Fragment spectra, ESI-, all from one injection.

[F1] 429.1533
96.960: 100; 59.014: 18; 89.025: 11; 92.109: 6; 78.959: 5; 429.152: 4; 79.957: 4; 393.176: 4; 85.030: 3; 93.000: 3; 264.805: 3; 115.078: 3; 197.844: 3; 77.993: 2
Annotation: Small ions: 89.025 C3H5O3-, 59.014 C2H3O2-. No confident formula. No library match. Energy setting: 27.5.

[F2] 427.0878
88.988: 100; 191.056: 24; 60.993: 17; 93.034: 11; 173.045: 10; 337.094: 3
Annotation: Tentative composition C18H19O12-. Confidence 0.73. Energy setting: 27.5.
Peak formulas, by exact mass: 60.993: CHO3- | 88.988: C2HO4- | 93.034: C6H5O- | 173.045: C7H9O5- | 191.056: C7H11O6-

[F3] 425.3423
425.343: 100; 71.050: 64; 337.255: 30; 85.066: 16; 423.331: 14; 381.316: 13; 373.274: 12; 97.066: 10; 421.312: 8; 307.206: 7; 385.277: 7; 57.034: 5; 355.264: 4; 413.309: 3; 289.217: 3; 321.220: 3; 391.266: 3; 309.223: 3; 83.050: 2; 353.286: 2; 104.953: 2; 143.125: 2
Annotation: Tentative composition C29H45O2-. Confidence 0.72. Energy setting: 27.5.
Peak formulas, by exact mass: 57.034: C3H5O- | 71.050: C4H7O- | 85.066: C5H9O- | 97.066: C6H9O- | 289.217: C19H29O2- (C10H16 lost) | 309.223: C22H29O- (C7H16O lost) | 337.255: C24H33O- (C5H12O lost) | 355.264: C24H35O2- (C5H10 lost) | 381.316: C27H41O- (C2H4O lost) | 425.343: C29H45O2- (precursor)

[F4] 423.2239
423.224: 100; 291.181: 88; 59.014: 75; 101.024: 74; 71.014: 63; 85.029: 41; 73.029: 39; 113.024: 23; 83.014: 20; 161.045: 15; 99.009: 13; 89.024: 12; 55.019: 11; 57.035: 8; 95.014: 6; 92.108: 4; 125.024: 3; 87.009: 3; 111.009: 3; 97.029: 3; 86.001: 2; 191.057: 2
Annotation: Tentatively CCCCCCCCOC1OC(COC2OCC(O)C(O)C2O)C(O)C(O)C1O or a related isomer (C19H36O10, [M-H]-). Confidence 0.70. Energy setting: 27.5.
Peak formulas, by exact mass: 55.019: C3H3O- | 57.035: C3H5O- | 59.014: C2H3O2- | 71.014: C3H3O2- | 73.029: C3H5O2- | 83.014: C4H3O2- | 85.029: C4H5O2- | 89.024: C3H5O3- | 95.014: C5H3O2- | 99.009: C4H3O3- | 101.024: C4H5O3- | 113.024: C5H5O3- | 161.045: C6H9O5- | 291.181: C14H27O6- (C5H8O4 lost) | 423.224: C19H35O10- (precursor)

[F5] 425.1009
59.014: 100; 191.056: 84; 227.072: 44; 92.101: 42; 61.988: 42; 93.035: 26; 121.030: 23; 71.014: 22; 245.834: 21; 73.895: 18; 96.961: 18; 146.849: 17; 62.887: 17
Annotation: Small ions: 93.035 C6H5O-, 71.014 C3H3O2-, 59.014 C2H3O2-. Commonly read as 93.035 (phenolate), though other structures fit. Formula candidates: C18H21N2O8S- (score 0.37, explains 63%). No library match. Energy setting: 27.5.

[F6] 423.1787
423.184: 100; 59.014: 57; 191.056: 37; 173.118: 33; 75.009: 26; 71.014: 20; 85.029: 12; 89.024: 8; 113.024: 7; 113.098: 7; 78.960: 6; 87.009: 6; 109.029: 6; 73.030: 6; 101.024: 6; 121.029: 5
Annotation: Formula candidates: C18H32O9P- (score 0.85, explains 96%). Top candidate: [M-H]- of C18H33O9P. Under C18H32O9P-: main product ions: 191.056 C7H11O6-, 173.118 C9H17O3-, 121.029 C7H5O2-, 113.098 C7H13O-, 113.024 C5H5O3-, 109.029 C6H5O2-, 101.024 C4H5O3-, 89.024 C3H5O3-, 87.009 C3H3O3-, 85.029 C4H5O2-, 78.960 O3P-, 75.009 C2H3O3-, 73.030 C3H5O2-, 71.014 C3H3O2-, 59.014 C2H3O2-. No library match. Energy setting: 27.5.

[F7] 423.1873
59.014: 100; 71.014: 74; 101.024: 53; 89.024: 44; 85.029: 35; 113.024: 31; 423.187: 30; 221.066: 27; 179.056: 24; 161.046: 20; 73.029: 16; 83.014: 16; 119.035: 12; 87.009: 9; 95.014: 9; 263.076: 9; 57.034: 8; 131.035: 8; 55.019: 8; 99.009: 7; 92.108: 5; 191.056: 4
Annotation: Likely formula C18H32O11 ([M-H]-, ion C18H31O11-). Confidence 0.83. Energy setting: 27.5.
Peak formulas, by exact mass: 55.019: C3H3O- | 57.034: C3H5O- | 59.014: C2H3O2- | 71.014: C3H3O2- | 73.029: C3H5O2- | 83.014: C4H3O2- | 85.029: C4H5O2- | 87.009: C3H3O3- | 89.024: C3H5O3- | 95.014: C5H3O2- | 99.009: C4H3O3- | 101.024: C4H5O3- | 113.024: C5H5O3- | 119.035: C4H7O4- | 131.035: C5H7O4- | 161.046: C6H9O5- | 179.056: C6H11O6- | 221.066: C8H13O7- | 263.076: C10H15O8- (C8H16O3 lost) | 423.187: C18H31O11- (precursor)

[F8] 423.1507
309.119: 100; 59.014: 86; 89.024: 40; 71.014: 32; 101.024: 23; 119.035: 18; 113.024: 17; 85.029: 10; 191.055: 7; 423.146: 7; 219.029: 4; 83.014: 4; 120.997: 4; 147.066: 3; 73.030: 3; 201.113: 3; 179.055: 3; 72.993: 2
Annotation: Formula candidates: C17H27O12- (score 0.80, explains 91%); C18H23N4O8- (score 0.20, explains 97%). Under C17H27O12-: fragment formulas: 309.119 C12H21O9-, 191.055 C7H11O6-, 119.035 C4H7O4-, 113.024 C5H5O3-, 101.024 C4H5O3-, 89.024 C3H5O3-, 85.029 C4H5O2-, 71.014 C3H3O2-, 59.014 C2H3O2-. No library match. Energy setting: 27.5.

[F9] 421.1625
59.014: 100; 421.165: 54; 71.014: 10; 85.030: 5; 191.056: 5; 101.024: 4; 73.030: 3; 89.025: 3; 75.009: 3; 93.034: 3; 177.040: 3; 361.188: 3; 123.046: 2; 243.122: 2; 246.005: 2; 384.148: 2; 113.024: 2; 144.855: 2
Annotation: Small ions: 85.030 C4H5O2-, 71.014 C3H3O2-, 59.014 C2H3O2-. No confident formula. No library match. Energy setting: 27.5.

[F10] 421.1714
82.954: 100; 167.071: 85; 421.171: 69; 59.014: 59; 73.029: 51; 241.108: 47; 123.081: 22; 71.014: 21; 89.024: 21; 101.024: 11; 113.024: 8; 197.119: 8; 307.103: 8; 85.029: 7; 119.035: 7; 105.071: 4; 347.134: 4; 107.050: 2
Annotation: Likely formula C18H30O11 ([M-H]-, ion C18H29O11-). Confidence 0.97. Energy setting: 27.5.
Peak formulas, by exact mass: 59.014: C2H3O2- | 71.014: C3H3O2- | 73.029: C3H5O2- | 85.029: C4H5O2- | 89.024: C3H5O3- | 101.024: C4H5O3- | 113.024: C5H5O3- | 119.035: C4H7O4- | 123.081: C8H11O- | 167.071: C9H11O3- | 197.119: C11H17O3- | 241.108: C12H17O5- (C6H12O6 lost) | 307.103: C12H19O9- (C6H10O2 lost) | 421.171: C18H29O11- (precursor)

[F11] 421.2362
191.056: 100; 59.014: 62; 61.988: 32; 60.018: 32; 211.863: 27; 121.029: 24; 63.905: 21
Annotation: Small ions: 59.014 C2H3O2-. Formula candidates: C19H37N2O6S- (score 0.19, explains 65%). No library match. Energy setting: 27.5.

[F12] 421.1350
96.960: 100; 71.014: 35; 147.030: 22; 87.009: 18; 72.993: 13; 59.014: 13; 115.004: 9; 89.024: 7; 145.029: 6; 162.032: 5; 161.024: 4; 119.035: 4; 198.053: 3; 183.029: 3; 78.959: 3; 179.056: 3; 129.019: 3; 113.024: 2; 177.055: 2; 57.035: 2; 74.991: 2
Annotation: Small ions: 147.030 C5H7O5-, 115.004 C4H3O4-, 89.024 C3H5O3-, 87.009 C3H3O3-, 72.993 C2HO3-, 71.014 C3H3O2-, 59.014 C2H3O2-. Formula candidates: C18H29O7S2- (score 0.12, explains 97%). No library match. Energy setting: 27.5.

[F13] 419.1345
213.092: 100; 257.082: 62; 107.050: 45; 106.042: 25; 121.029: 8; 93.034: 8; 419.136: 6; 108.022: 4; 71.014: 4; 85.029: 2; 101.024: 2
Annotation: Tentatively O=C(O)c1c(O)cccc1CCc1ccc(OC2OC(CO)C(O)C(O)C2O)cc1 or a related isomer (C21H24O9, [M-H]-). Likely class: Stilbenes. Confidence 0.64. Energy setting: 27.5.
Peak formulas, by exact mass: 71.014: C3H3O2- | 93.034: C6H5O- | 106.042: C7H6O-• | 107.050: C7H7O- | 121.029: C7H5O2- | 213.092: C14H13O2- | 257.082: C15H13O4- (C6H10O5 lost) | 419.136: C21H23O9- (precursor)
Ranked candidates for C21H24O9 [M-H]-: 0.64 O=C(O)c1c(O)cccc1CCc1ccc(OC2OC(CO)C(O)C(O)C2O)cc1 | 0.36 something else

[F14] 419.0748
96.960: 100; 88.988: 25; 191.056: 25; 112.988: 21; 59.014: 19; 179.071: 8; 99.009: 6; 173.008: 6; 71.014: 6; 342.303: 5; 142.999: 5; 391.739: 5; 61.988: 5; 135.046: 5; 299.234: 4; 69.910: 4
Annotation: Small ions: 99.009 C4H3O3-, 71.014 C3H3O2-, 59.014 C2H3O2-. Formula candidates: C15H19N2O10S- (score 0.12, explains 77%). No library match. Energy setting: 27.5.

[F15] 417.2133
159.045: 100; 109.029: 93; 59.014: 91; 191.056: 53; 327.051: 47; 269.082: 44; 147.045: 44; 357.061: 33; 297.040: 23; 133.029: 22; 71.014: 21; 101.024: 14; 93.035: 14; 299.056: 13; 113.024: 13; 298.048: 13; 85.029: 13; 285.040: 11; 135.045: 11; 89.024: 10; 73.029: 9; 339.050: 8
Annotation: Small ions: 113.024 C5H5O3-, 109.029 C6H5O2-, 101.024 C4H5O3-, 93.035 C6H5O-, 89.024 C3H5O3-, 85.029 C4H5O2-, 73.029 C3H5O2-, 71.014 C3H3O2-, 59.014 C2H3O2-. Formula candidates: C20H33O9- (score 0.21, explains 68%); C21H29N4O5- (score 0.09, explains 67%). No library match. Energy setting: 27.5.

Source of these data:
Species named by the depositors: Nerium oleander
Instrument: Q Exactive
Study: Reference metabolome of Nerium oleander, several tissues, redundant spectra removed
